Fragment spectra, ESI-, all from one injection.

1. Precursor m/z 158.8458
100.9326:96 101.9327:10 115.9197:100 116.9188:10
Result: Likely inorganic or metal-containing ion. Confidence 0.80. The spectrum may be mixed. Retention time: 390 s. Collision energy 40.

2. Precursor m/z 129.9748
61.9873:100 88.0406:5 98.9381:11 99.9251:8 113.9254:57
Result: Likely inorganic or metal-containing ion. Confidence 0.80. Retention time: 390 s. Collision energy 40.

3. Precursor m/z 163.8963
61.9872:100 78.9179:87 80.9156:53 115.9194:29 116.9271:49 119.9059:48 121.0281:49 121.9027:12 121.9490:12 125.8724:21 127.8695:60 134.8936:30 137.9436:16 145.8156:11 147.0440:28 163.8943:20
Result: Likely inorganic or metal-containing ion. Confidence 0.80. Retention time: 390 s. Collision energy 40.

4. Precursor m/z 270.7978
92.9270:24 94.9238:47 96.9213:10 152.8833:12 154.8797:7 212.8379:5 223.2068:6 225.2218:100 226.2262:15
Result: Likely inorganic or metal-containing ion. Confidence 0.80. The spectrum may be mixed. Retention time: 390 s. Collision energy 40.

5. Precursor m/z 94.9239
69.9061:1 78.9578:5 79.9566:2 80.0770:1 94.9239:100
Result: Likely inorganic or metal-containing ion. Confidence 0.65. Retention time: 390 s. Collision energy 40.

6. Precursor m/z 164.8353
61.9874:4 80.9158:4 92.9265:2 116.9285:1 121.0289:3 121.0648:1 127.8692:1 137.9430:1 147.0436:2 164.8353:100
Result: Likely inorganic or metal-containing ion. Confidence 0.80. Retention time: 390 s. Collision energy 40.

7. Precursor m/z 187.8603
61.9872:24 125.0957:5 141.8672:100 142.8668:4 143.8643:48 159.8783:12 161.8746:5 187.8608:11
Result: Likely inorganic or metal-containing ion. Confidence 0.80. Retention time: 390 s. Collision energy 40.

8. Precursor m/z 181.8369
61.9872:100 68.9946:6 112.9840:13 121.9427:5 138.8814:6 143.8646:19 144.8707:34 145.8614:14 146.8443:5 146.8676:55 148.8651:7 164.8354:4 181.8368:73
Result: Likely inorganic or metal-containing ion. Confidence 0.80. Retention time: 390 s. Collision energy 40.

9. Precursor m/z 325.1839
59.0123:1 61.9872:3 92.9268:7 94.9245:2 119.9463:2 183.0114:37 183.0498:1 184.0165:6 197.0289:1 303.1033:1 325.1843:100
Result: Candidate ion formulas, none certain: C18H29O3S- (score 0.22, explains 24%). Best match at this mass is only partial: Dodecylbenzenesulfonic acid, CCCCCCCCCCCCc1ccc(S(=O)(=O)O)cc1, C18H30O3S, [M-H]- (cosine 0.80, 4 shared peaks). Retention time: 391 s. Collision energy 40.

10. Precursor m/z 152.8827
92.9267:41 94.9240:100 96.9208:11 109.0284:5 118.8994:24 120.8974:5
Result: Likely inorganic or metal-containing ion. Confidence 0.80. Retention time: 391 s. Collision energy 40.

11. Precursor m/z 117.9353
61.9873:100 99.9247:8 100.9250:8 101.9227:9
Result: Likely inorganic or metal-containing ion. Confidence 0.80. The spectrum may be mixed. Retention time: 391 s. Collision energy 40.

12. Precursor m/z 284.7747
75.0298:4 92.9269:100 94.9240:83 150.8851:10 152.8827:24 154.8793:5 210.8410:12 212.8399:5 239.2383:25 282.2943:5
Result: Likely inorganic or metal-containing ion. Confidence 0.80. Retention time: 391 s. Collision energy 40.

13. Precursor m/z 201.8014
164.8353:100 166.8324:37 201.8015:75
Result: Likely inorganic or metal-containing ion. Confidence 0.80. Retention time: 391 s. Collision energy 40.

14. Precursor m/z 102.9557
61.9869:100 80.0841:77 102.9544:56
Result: Likely inorganic or metal-containing ion. This scan alone may not settle the call. Confidence 0.70. Retention time: 391 s. Collision energy 40.

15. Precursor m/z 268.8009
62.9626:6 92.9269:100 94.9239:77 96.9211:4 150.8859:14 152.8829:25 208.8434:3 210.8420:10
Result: Likely inorganic or metal-containing ion. Confidence 0.80. Retention time: 392 s. Collision energy 40.

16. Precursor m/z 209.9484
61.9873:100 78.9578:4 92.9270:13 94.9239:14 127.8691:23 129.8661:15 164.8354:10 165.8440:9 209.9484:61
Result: Likely inorganic or metal-containing ion. Confidence 0.80. Retention time: 392 s. Collision energy 40.

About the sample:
Species: Homo sapiens
Mass spectrometer: Thermo Q Exactive HF-X Orbitrap
Run details: method: negative ion mode; genotype: non-targeting control shRNA; material: gastric cancer cells; strain: SNU-668 Erastin-resistant; treatment: Control; chromatography: Reversed phase; ACQUITY UPLC HSS T3 (100 x 2.1 mm, 1.8 µm)
Data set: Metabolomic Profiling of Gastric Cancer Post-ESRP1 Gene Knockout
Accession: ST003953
